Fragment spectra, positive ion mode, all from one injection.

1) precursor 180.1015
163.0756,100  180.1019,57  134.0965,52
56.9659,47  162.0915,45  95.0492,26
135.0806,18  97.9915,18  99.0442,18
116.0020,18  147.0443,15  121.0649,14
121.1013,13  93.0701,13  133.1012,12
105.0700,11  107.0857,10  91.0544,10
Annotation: C10H14NO2+; most likely C10H13NO2 as [M+H]+. No structure assigned. Estimated probability 0.85. It comes off at 3.1 min.
Peak assignments: m/z 180.1019 C10H14NO2+ precursor; m/z 163.0756 C10H11O2+; m/z 162.0915 C10H12NO+; m/z 134.0965 C9H12N+; m/z 121.0649 C8H9O+; m/z 107.0857 C8H11+; m/z 105.0700 C8H9+; m/z 99.0442 C5H7O2+; m/z 95.0492 C6H7O+; m/z 93.0701 C7H9+; m/z 91.0544 C7H7+

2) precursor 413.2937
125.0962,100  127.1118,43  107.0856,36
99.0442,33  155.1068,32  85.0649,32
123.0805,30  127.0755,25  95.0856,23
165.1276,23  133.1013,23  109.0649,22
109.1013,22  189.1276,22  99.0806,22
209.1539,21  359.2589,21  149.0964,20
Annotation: Fragments with one fitting formula: 165.1276 C11H17O+, 155.1068 C9H15O2+, 149.0964 C10H13O+, 127.1118 C8H15O+, 127.0755 C7H11O2+, 109.1013 C8H13+, 109.0649 C7H9O+, 107.0856 C8H11+, 99.0806 C6H11O+, 99.0442 C5H7O2+, 95.0856 C7H11+, 85.0649 C5H9O+. It comes off at 3.1 min.

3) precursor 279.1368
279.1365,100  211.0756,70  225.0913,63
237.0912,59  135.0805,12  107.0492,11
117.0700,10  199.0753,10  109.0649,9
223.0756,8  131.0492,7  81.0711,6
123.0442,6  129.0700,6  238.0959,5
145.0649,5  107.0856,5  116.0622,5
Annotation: Best ion formula, uncertain: C19H19O2+. Estimated probability 0.56. It comes off at 3.1 min.
Ranked candidates: Oc1ccc2cc1Oc1ccc(cc1)CCC(O)CCC=C2 as [M+H-H2O]+ (in silico) (5%); Oc1ccc2cc1Oc1ccc(cc1)CCC=CC=CC2 as [M+H]+ (4%); Oc1ccc2cc1Oc1ccc(cc1)CCC=CC(O)CC2 as [M+H-H2O]+ (3%); something else (88%)
Peak assignments: m/z 279.1365 C19H19O2+ precursor; m/z 237.0912 C16H13O2+; m/z 225.0913 C15H13O2+; m/z 223.0756 C15H11O2+; m/z 211.0756 C14H11O2+; m/z 199.0753 C13H11O2+; m/z 145.0649 C10H9O+; m/z 131.0492 C9H7O+; m/z 129.0700 C10H9+; m/z 123.0442 C7H7O2+; m/z 117.0700 C9H9+; m/z 109.0649 C7H9O+; m/z 107.0856 C8H11+; m/z 107.0492 C7H7O+

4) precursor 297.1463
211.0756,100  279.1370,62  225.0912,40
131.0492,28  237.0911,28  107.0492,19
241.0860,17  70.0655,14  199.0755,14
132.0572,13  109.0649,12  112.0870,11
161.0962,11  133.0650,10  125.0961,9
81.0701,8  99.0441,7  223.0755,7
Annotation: Losses from the precursor: H2O to 279.1370. Fragments with one fitting formula: 112.0870 C5H10N3+, 109.0649 C7H9O+, 107.0492 C7H7O+, 99.0441 C5H7O2+, 81.0701 C6H9+, 70.0655 C4H8N+. Tentative formulas, best first: C11H25N2O5S+ (score 0.42, explains 93%). It comes off at 3.1 min.

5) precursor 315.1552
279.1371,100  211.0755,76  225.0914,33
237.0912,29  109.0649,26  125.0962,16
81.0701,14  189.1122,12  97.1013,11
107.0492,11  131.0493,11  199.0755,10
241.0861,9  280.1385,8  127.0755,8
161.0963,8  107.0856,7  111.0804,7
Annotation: Best ion formula, uncertain: C17H24NaO4+. This ion alone may not settle the call. Estimated probability 0.54. It comes off at 3.1 min.
Peak assignments: m/z 189.1122 C9H17O4+; m/z 161.0963 C11H13O+; m/z 131.0493 C9H7O+; m/z 127.0755 C7H11O2+; m/z 111.0804 C7H11O+; m/z 109.0649 C7H9O+; m/z 107.0856 C8H11+; m/z 107.0492 C7H7O+; m/z 97.1013 C7H13+; m/z 81.0701 C6H9+

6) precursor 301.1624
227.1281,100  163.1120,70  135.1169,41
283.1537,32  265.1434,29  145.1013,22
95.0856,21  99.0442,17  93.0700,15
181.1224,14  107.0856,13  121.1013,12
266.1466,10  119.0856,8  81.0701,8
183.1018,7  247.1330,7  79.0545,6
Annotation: Fragments with one fitting formula: 163.1120 C11H15O+, 145.1013 C11H13+, 135.1169 C10H15+, 119.0856 C9H11+, 107.0856 C8H11+, 99.0442 C5H7O2+, 95.0856 C7H11+, 93.0700 C7H9+, 81.0701 C6H9+, 79.0545 C6H7+. Tentative formulas, best first: C13H26NaO6+ (score 0.16, explains 78%). It comes off at 3.2 min.

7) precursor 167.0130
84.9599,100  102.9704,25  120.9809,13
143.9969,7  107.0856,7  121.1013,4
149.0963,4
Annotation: Reads as inorganic or metal-containing ion. Estimated probability 0.80. It comes off at 3.2 min.

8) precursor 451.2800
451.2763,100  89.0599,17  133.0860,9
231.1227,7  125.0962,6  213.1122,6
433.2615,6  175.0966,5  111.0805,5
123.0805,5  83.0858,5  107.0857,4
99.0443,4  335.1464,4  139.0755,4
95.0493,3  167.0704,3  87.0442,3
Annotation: Fragments with one fitting formula: 111.0805 C7H11O+, 107.0857 C8H11+, 99.0443 C5H7O2+, 95.0493 C6H7O+, 89.0599 C4H9O2+, 87.0442 C4H7O2+, 83.0858 C6H11+. Often a marker: 89.0599 (polyethylene glycol unit); isomers are possible. Tentative formulas, best first: C24H39N2O6+ (score 0.29, explains 86%). It comes off at 3.2 min.

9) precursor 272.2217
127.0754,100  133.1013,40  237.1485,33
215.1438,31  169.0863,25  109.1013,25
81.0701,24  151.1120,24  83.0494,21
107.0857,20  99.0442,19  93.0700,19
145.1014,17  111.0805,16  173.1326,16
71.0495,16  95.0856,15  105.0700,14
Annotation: C15H30NO3+; most likely C15H26O3 as [M+NH4]+. No structure assigned. Estimated probability 0.81. It comes off at 3.2 min.
Peak assignments: m/z 173.1326 C13H17+; m/z 145.1014 C11H13+; m/z 127.0754 C7H11O2+; m/z 111.0805 C7H11O+; m/z 109.1013 C8H13+; m/z 107.0857 C8H11+; m/z 105.0700 C8H9+; m/z 99.0442 C5H7O2+; m/z 95.0856 C7H11+; m/z 93.0700 C7H9+; m/z 83.0494 C5H7O+; m/z 81.0701 C6H9+; m/z 71.0495 C4H7O+

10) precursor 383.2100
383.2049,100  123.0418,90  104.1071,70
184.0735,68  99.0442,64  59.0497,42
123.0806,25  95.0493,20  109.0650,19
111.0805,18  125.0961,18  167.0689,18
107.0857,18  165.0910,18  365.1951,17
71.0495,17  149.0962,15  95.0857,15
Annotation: Fragments with one fitting formula: 149.0962 C10H13O+, 111.0805 C7H11O+, 109.0650 C7H9O+, 107.0857 C8H11+, 104.1071 C5H14NO+, 99.0442 C5H7O2+, 95.0857 C7H11+, 95.0493 C6H7O+, 71.0495 C4H7O+, 59.0497 C3H7O+. Often a marker: 104.1071 (choline); isomers are possible. It comes off at 3.2 min.

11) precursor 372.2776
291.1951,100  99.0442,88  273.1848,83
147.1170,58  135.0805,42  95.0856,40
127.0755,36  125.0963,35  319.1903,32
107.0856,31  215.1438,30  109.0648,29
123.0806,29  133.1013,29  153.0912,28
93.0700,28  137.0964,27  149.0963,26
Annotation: Fragments with one fitting formula: 149.0963 C10H13O+, 147.1170 C11H15+, 137.0964 C9H13O+, 127.0755 C7H11O2+, 109.0648 C7H9O+, 107.0856 C8H11+, 99.0442 C5H7O2+, 95.0856 C7H11+, 93.0700 C7H9+. It comes off at 3.2 min.

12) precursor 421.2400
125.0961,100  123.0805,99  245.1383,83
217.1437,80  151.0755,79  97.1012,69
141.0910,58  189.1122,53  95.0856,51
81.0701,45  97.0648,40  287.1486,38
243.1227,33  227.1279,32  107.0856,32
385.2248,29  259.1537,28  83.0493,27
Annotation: Fragments with one fitting formula: 141.0910 C8H13O2+, 107.0856 C8H11+, 97.1012 C7H13+, 97.0648 C6H9O+, 95.0856 C7H11+, 83.0493 C5H7O+, 81.0701 C6H9+. It comes off at 3.3 min.

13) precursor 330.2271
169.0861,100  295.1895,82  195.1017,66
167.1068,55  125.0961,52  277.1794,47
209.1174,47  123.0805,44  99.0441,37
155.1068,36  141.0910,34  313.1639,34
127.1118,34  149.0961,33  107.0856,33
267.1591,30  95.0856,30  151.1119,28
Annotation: Best ion formula, uncertain: C17H32NO5+. Estimated probability 0.63. It comes off at 3.3 min.
Peak assignments: m/z 295.1895 C17H27O4+; m/z 277.1794 C17H25O3+; m/z 267.1591 C15H23O4+; m/z 169.0861 C9H13O3+; m/z 167.1068 C10H15O2+; m/z 155.1068 C9H15O2+; m/z 151.1119 C10H15O+; m/z 149.0961 C10H13O+; m/z 141.0910 C8H13O2+; m/z 127.1118 C8H15O+; m/z 107.0856 C8H11+; m/z 99.0441 C5H7O2+; m/z 95.0856 C7H11+

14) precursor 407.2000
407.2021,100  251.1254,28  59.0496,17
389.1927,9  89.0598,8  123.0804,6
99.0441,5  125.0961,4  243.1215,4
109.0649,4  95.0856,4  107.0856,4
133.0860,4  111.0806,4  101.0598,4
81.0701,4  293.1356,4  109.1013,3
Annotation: Fragments with one fitting formula: 111.0806 C7H11O+, 109.1013 C8H13+, 109.0649 C7H9O+, 107.0856 C8H11+, 101.0598 C5H9O2+, 99.0441 C5H7O2+, 95.0856 C7H11+, 89.0598 C4H9O2+, 81.0701 C6H9+, 59.0496 C3H7O+. Often a marker: 89.0598 (polyethylene glycol unit); isomers are possible. It comes off at 3.3 min.

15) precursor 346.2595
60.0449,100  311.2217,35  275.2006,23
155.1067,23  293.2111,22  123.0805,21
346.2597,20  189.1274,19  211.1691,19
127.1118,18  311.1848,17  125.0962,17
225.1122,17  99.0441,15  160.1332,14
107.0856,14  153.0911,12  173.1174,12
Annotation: Best ion formula, uncertain: C18H36NO5+. Estimated probability 0.56. It comes off at 3.3 min.
Peak assignments: m/z 346.2597 C18H36NO5+ precursor; m/z 311.2217 C18H31O4+; m/z 293.2111 C18H29O3+; m/z 275.2006 C18H27O2+; m/z 211.1691 C13H23O2+; m/z 189.1274 C13H17O+; m/z 173.1174 C9H17O3+; m/z 160.1332 C8H18NO2+; m/z 155.1067 C9H15O2+; m/z 153.0911 C9H13O2+; m/z 127.1118 C8H15O+; m/z 107.0856 C8H11+; m/z 99.0441 C5H7O2+

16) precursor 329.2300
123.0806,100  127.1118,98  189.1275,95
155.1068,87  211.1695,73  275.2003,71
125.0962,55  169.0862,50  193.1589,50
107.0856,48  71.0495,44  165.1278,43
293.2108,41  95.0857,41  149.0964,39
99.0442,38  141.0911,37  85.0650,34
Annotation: C18H33O5+; most likely C18H32O5 as [M+H]+. No structure assigned. Estimated probability 0.84. It comes off at 3.3 min.
Peak assignments: m/z 293.2108 C18H29O3+; m/z 275.2003 C18H27O2+; m/z 211.1695 C13H23O2+; m/z 193.1589 C13H21O+; m/z 169.0862 C9H13O3+; m/z 165.1278 C11H17O+; m/z 155.1068 C9H15O2+; m/z 149.0964 C10H13O+; m/z 141.0911 C8H13O2+; m/z 127.1118 C8H15O+; m/z 107.0856 C8H11+; m/z 99.0442 C5H7O2+; m/z 95.0857 C7H11+; m/z 85.0650 C5H9O+; m/z 71.0495 C4H7O+

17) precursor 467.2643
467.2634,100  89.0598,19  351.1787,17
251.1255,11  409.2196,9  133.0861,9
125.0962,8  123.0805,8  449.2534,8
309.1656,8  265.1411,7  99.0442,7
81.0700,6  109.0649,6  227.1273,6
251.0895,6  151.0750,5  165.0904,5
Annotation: C23H40NaO8+; most likely C23H40O8 as [M+Na]+. No structure assigned. A better scan would help confirm this. Estimated probability 0.73. It comes off at 3.3 min.
Peak assignments: m/z 467.2634 C23H40NaO8+ precursor; m/z 449.2534 C23H38NaO7+; m/z 409.2196 C20H34NaO7+; m/z 351.1787 C17H28NaO6+; m/z 265.1411 C13H22NaO4+; m/z 251.1255 C12H20NaO4+; m/z 251.0895 C11H16NaO5+; m/z 227.1273 C12H19O4+; m/z 165.0904 C10H13O2+; m/z 151.0750 C9H11O2+; m/z 109.0649 C7H9O+; m/z 99.0442 C5H7O2+; m/z 89.0598 C4H9O2+; m/z 81.0700 C6H9+

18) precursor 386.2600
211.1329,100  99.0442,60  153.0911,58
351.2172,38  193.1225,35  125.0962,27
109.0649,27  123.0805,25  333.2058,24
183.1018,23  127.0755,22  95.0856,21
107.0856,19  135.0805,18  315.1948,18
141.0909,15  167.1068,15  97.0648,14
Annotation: Fragments with one fitting formula: 127.0755 C7H11O2+, 109.0649 C7H9O+, 107.0856 C8H11+, 99.0442 C5H7O2+, 97.0648 C6H9O+, 95.0856 C7H11+. It comes off at 3.3 min.

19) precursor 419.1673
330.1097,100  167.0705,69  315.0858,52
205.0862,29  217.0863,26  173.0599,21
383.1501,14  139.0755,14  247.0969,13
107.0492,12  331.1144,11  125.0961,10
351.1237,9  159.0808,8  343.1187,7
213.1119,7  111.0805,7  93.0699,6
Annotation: Tentatively syringaresinol, COc1cc(C2OCC3C(c4cc(OC)c(O)c(OC)c4)OCC23)cc(OC)c1O (C22H26O8, [M+H]+). Estimated probability 0.58. It comes off at 3.3 min.
Ranked candidates for C22H26O8 [M+H]+: syringaresinol, COc1cc(C2OCC3C(c4cc(OC)c(O)c(OC)c4)OCC23)cc(OC)c1O (58%); COc1cc(O)cc(OC)c1C1OCC2C(c3c(OC)cc(O)cc3OC)OCC12 (3%); something else (39%)
Peak assignments: m/z 383.1501 C22H23O6+; m/z 351.1237 C21H19O5+; m/z 343.1187 C19H19O6+; m/z 330.1097 C18H18O6+•; m/z 315.0858 C17H15O6+; m/z 247.0969 C14H15O4+; m/z 217.0863 C13H13O3+; m/z 213.1119 C11H17O4+; m/z 205.0862 C12H13O3+; m/z 173.0599 C11H9O2+; m/z 167.0705 C9H11O3+; m/z 159.0808 C11H11O+; m/z 139.0755 C8H11O2+; m/z 111.0805 C7H11O+; m/z 107.0492 C7H7O+; m/z 93.0699 C7H9+

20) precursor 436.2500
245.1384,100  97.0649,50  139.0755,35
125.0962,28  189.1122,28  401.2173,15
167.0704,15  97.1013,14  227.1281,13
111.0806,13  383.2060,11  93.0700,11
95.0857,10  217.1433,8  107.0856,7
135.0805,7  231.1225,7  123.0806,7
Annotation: Fragments with one fitting formula: 111.0806 C7H11O+, 107.0856 C8H11+, 97.1013 C7H13+, 97.0649 C6H9O+, 95.0857 C7H11+, 93.0700 C7H9+. It comes off at 3.3 min.

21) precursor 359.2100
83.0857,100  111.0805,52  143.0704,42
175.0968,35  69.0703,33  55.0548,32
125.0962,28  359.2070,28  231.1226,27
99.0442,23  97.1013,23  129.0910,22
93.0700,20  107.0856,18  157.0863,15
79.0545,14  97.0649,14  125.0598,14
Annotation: Fragments with one fitting formula: 157.0863 C8H13O3+, 143.0704 C7H11O3+, 129.0910 C7H13O2+, 125.0598 C7H9O2+, 111.0805 C7H11O+, 107.0856 C8H11+, 99.0442 C5H7O2+, 97.1013 C7H13+, 97.0649 C6H9O+, 93.0700 C7H9+, 83.0857 C6H11+, 79.0545 C6H7+, 69.0703 C5H9+, 55.0548 C4H7+. It comes off at 3.3 min.

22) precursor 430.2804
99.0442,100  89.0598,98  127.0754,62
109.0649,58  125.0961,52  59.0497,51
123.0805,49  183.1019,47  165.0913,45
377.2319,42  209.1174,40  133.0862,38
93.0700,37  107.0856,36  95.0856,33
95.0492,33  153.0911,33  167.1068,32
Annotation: C22H40NO7+; most likely C22H36O7 as [M+NH4]+. No structure assigned. A better scan would help confirm this. Estimated probability 0.83. It comes off at 3.3 min.
Peak assignments: m/z 377.2319 C22H33O5+; m/z 209.1174 C12H17O3+; m/z 183.1019 C10H15O3+; m/z 167.1068 C10H15O2+; m/z 165.0913 C10H13O2+; m/z 153.0911 C9H13O2+; m/z 127.0754 C7H11O2+; m/z 109.0649 C7H9O+; m/z 107.0856 C8H11+; m/z 99.0442 C5H7O2+; m/z 95.0856 C7H11+; m/z 95.0492 C6H7O+; m/z 93.0700 C7H9+; m/z 89.0598 C4H9O2+; m/z 59.0497 C3H7O+

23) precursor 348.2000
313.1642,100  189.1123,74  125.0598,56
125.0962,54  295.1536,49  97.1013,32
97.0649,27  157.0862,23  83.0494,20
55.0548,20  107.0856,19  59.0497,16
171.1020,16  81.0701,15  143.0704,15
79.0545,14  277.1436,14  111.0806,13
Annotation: Best ion formula, uncertain: C16H30NO7+. It comes off at 3.4 min.
Peak assignments: m/z 313.1642 C16H25O6+; m/z 295.1536 C16H23O5+; m/z 277.1436 C16H21O4+; m/z 189.1123 C9H17O4+; m/z 171.1020 C9H15O3+; m/z 157.0862 C8H13O3+; m/z 143.0704 C7H11O3+; m/z 125.0598 C7H9O2+; m/z 111.0806 C7H11O+; m/z 107.0856 C8H11+; m/z 97.1013 C7H13+; m/z 97.0649 C6H9O+; m/z 83.0494 C5H7O+; m/z 81.0701 C6H9+; m/z 79.0545 C6H7+; m/z 59.0497 C3H7O+; m/z 55.0548 C4H7+

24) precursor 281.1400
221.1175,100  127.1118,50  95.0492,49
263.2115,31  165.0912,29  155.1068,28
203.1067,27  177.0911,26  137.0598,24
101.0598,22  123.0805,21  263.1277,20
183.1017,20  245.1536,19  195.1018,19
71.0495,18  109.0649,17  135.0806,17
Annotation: C15H21O5+; most likely C15H20O5 as [M+H]+. No structure assigned. Estimated probability 0.75. It comes off at 3.4 min.
Ranked candidates for C15H20O5 [M+H]+: Phaseic acid, CC(C=CC1(O)C2(C)COC1(C)CC(=O)C2)=CC(=O)O (31%); something else (69%)
Peak assignments: m/z 263.1277 C15H19O4+; m/z 221.1175 C13H17O3+; m/z 203.1067 C13H15O2+; m/z 195.1018 C11H15O3+; m/z 183.1017 C10H15O3+; m/z 177.0911 C11H13O2+; m/z 165.0912 C10H13O2+; m/z 155.1068 C9H15O2+; m/z 137.0598 C8H9O2+; m/z 127.1118 C8H15O+; m/z 109.0649 C7H9O+; m/z 101.0598 C5H9O2+; m/z 95.0492 C6H7O+; m/z 71.0495 C4H7O+

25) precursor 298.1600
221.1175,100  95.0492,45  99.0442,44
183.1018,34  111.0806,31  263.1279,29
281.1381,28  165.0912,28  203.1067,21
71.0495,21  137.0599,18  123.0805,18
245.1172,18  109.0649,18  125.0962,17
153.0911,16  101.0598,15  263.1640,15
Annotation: Fragments with one fitting formula: 111.0806 C7H11O+, 109.0649 C7H9O+, 101.0598 C5H9O2+, 99.0442 C5H7O2+, 95.0492 C6H7O+, 71.0495 C4H7O+. It comes off at 3.4 min.

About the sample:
Organism or sample type: Homo sapiens
Mass spectrometer: Q Exactive
Method: C18 positive ESI, Q Exactive
Extract: ethanol-water (9:1)
Clinical group: healthy
Material: anal region
Dataset: Amerindians UrbanizationGradient
Tags: feces, urine, skin, urban
